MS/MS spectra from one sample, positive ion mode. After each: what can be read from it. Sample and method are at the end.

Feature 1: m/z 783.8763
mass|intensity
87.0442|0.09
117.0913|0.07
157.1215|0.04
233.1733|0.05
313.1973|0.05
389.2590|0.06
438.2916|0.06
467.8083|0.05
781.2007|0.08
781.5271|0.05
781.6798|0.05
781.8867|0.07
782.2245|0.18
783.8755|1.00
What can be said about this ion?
Low-mass fragments fit 117.0913 C6H13O2+, 87.0442 C4H7O2+. Retention 9.8 min.

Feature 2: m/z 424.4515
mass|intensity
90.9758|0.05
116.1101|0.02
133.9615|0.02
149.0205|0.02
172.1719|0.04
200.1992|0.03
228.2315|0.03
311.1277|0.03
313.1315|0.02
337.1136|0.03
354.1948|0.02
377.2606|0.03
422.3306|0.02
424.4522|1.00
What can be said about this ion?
Best ion formula, uncertain: C28H58NO+. A better scan would help confirm this. Retention 9.9 min.

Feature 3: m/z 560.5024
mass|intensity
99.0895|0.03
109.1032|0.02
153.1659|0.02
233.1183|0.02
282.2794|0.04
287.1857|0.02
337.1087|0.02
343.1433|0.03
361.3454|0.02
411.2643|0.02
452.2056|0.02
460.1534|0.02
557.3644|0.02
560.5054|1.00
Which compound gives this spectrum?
Best ion formula, uncertain: C36H66NO3+. A better scan would help confirm this. Retention 9.9 min.

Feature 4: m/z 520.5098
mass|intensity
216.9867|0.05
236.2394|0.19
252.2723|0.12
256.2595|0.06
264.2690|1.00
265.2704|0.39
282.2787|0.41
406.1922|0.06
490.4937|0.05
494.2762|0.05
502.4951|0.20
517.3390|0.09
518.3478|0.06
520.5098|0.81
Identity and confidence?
The ion is C34H66NO2+. Likely class: Sphingolipids. A better scan would help confirm this. Retention 9.9 min.
Fragment ions: 264.2690 C18H34N+; 282.2787 C18H36NO+; 520.5098 C34H66NO2+ (precursor)

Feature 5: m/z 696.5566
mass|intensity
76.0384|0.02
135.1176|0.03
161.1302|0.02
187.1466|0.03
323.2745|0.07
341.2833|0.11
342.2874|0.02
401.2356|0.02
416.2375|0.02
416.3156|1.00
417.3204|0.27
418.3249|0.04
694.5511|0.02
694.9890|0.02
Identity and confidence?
[M+H]+ of C44H73NO5; a weak lead is CCCCCC=CCC=CCCCCCCCC(=O)OC1CCC2(C)C(CCC3C2CCC2(C)C(C(C)CCC(=O)NCC(=O)O)CCC32)C1 or something close to it. Likely class: Steroids and steroid derivatives. Retention 9.8 min.
Chance of each structure for C44H73NO5 [M+H]+: CCCCCC=CCC=CCCCCCCCC(=O)OC1CCC2(C)C(CCC3C2CCC2(C)C(C(C)CCC(=O)NCC(=O)O)CCC32)C1 70%; other 30%
Fragment ions: 323.2745 C24H35+; 341.2833 C24H37O+; 416.3156 C26H42NO3+

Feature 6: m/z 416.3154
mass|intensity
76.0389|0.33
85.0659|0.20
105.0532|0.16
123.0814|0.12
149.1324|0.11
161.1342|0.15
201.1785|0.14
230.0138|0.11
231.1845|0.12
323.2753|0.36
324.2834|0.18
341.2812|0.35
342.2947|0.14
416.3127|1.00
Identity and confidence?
Low-mass fragments fit 149.1324 C11H17+, 76.0389 C2H6NO2+. Retention 9.8 min.

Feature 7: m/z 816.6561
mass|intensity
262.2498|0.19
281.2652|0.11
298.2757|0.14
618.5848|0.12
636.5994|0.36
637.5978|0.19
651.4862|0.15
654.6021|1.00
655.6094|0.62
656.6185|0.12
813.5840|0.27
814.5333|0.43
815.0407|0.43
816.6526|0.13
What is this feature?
Tentatively the lipid HexCer 40:1;O4 (C46H89NO10, [M+H]+). Retention 9.9 min.
Fragment ions: 298.2757 C18H36NO2+; 618.5848 C40H76NO3+ (C6H14O7 lost); 654.6021 C40H80NO5+ (C6H10O5 lost); 656.6185 C40H82NO5+ (C6H8O5 lost); 816.6526 C46H90NO10+ (precursor)

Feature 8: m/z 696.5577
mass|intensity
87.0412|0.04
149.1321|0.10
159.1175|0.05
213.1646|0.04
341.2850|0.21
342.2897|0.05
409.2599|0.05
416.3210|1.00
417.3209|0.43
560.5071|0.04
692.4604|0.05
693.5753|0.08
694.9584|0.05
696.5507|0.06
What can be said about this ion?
Best ion formula, uncertain: C44H74NO5+. A better scan would help confirm this. Some main peaks are unassigned, so the spectrum may be mixed. Retention 9.8 min.

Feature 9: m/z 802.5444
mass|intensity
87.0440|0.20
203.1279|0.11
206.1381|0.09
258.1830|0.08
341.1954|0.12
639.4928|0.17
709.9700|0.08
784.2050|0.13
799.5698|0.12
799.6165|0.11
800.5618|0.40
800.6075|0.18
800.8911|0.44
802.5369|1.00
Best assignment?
Low-mass fragments fit 87.0440 C4H7O2+. Retention 10.1 min.

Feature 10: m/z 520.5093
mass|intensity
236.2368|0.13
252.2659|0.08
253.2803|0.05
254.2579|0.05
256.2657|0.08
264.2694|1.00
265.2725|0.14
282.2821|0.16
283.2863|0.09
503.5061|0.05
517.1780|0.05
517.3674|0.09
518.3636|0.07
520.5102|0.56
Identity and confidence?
The ion is C34H66NO2+. Likely class: Sphingolipids. A better scan would help confirm this. Retention 9.9 min.
Fragment ions: 236.2368 C16H30N+; 264.2694 C18H34N+; 520.5102 C34H66NO2+ (precursor)

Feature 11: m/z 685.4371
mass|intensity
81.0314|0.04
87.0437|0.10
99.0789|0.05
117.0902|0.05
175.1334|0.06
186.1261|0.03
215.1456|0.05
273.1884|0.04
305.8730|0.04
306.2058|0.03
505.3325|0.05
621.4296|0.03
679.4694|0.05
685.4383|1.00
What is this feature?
Best ion formula, uncertain: C42H63NaO4P+. This ion alone may not settle the call. Retention 10.2 min.

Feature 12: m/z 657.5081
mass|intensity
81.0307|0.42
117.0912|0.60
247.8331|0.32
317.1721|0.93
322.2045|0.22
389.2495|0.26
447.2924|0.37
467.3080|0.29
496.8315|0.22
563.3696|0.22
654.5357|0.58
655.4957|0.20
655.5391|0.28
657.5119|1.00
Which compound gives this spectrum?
Low-mass fragments fit 117.0912 C6H13O2+. Retention 10.1 min.

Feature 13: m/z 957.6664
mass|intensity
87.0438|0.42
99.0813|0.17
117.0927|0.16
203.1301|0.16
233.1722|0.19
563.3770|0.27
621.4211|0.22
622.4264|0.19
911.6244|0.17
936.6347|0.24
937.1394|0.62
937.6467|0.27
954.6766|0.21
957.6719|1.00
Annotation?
Neutral losses: C2H6O to 911.6244. Low-mass fragments fit 99.0813 C6H11O+, 87.0438 C4H7O2+. Retention 9.8 min.

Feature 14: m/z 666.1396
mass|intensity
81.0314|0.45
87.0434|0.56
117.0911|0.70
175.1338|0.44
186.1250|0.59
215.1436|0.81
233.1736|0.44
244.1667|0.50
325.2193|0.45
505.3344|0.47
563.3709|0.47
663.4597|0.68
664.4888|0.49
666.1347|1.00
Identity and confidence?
Likely inorganic or metal-containing ion. A better scan would help confirm this. Retention 10.0 min.

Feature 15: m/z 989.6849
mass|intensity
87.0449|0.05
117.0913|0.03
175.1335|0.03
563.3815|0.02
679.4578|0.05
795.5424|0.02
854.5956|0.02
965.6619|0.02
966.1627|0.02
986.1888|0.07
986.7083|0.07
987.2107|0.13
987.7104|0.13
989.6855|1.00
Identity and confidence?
Low-mass fragments fit 117.0913 C6H13O2+, 87.0449 C4H7O2+. Retention 10.0 min.

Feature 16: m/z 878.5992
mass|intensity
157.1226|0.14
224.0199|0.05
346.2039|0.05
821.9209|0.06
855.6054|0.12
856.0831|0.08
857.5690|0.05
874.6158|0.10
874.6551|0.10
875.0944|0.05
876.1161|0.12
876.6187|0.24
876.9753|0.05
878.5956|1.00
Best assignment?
Low-mass fragments fit 157.1226 C9H17O2+. Retention 10.0 min.

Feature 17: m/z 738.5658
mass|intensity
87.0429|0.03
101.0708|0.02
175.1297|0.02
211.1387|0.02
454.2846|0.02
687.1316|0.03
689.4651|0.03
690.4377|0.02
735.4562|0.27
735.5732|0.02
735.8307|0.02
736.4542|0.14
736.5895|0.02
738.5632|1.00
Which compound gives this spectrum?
Best ion formula, uncertain: C44H77NNaO6+. This ion alone may not settle the call. Retention 10.2 min.

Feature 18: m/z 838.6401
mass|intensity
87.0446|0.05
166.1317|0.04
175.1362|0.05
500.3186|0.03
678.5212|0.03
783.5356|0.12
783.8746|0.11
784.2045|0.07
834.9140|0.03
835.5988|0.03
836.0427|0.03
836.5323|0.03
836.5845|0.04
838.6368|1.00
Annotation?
Best ion formula, uncertain: C46H89NNaO10+. This ion alone may not settle the call. Retention 9.9 min.

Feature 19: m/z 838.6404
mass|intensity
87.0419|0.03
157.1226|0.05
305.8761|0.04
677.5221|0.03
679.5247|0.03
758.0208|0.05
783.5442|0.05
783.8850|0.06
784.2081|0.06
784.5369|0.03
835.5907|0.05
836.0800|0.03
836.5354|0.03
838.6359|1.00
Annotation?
Best ion formula, uncertain: C46H89NNaO10+. This ion alone may not settle the call. Retention 9.9 min.

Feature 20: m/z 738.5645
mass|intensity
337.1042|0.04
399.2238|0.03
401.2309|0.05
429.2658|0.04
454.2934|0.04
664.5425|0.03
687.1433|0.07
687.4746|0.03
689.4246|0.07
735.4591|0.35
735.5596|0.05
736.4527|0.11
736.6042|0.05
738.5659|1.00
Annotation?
Best ion formula, uncertain: C44H77NNaO6+. This ion alone may not settle the call. Retention 10.2 min.

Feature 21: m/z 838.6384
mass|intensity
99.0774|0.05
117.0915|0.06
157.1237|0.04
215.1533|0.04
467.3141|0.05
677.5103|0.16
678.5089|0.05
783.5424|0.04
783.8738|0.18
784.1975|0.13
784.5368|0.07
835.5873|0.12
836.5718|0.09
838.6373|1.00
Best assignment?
The ion is C46H89NNaO10+. This ion alone may not settle the call. Retention 9.9 min.

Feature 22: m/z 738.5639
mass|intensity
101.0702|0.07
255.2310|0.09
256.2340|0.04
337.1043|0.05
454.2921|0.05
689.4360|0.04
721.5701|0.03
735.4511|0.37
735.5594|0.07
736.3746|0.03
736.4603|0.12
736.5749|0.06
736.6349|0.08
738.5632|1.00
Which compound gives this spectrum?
Low-mass fragments fit 101.0702 C4H9N2O+. Retention 10.1 min.

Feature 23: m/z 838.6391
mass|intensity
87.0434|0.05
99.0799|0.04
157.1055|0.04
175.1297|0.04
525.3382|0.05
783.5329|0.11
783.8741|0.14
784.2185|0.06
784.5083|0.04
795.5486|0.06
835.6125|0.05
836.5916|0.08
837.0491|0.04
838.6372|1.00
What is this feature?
Best ion formula, uncertain: C46H89NNaO10+. This ion alone may not settle the call. Retention 10.0 min.

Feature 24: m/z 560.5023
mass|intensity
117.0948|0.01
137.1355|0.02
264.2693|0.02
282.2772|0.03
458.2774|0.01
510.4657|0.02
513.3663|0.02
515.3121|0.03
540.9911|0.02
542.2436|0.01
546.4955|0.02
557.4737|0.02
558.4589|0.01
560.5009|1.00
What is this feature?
Best ion formula, uncertain: C36H66NO3+. A better scan would help confirm this. Retention 9.9 min.

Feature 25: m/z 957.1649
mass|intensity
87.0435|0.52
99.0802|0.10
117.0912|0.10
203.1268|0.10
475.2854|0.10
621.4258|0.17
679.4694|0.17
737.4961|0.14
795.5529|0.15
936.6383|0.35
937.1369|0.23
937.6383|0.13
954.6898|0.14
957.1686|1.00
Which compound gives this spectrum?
Low-mass fragments fit 117.0912 C6H13O2+, 87.0435 C4H7O2+. Retention 9.8 min.

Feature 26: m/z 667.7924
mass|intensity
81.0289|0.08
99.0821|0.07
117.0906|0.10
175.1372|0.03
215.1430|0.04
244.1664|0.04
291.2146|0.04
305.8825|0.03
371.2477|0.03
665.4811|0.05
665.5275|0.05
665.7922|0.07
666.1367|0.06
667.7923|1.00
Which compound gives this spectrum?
Likely inorganic or metal-containing ion. A better scan would help confirm this. Retention 9.9 min.

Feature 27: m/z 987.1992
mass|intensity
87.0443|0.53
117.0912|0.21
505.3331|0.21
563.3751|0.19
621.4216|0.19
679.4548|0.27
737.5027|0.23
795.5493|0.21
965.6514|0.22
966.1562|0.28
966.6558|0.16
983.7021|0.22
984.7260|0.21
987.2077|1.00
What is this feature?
Low-mass fragments fit 117.0912 C6H13O2+, 87.0443 C4H7O2+. Retention 10.0 min.

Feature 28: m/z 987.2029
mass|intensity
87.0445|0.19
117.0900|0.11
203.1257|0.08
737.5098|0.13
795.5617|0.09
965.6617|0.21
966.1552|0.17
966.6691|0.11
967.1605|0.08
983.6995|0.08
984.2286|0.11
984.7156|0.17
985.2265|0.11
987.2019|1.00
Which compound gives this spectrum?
Low-mass fragments fit 87.0445 C4H7O2+. Retention 10.0 min.

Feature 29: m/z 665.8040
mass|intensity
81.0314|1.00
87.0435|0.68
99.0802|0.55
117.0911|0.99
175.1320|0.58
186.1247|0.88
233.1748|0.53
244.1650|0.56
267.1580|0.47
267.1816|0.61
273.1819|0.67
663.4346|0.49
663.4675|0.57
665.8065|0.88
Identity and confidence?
Likely inorganic or metal-containing ion. A better scan would help confirm this. Retention 9.9 min.

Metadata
Organism: Homo sapiens
MS platform: maXis
Material: feces
Study: Danone fermentation study
Tags: fecal, fermentation, fermented foods
Accession: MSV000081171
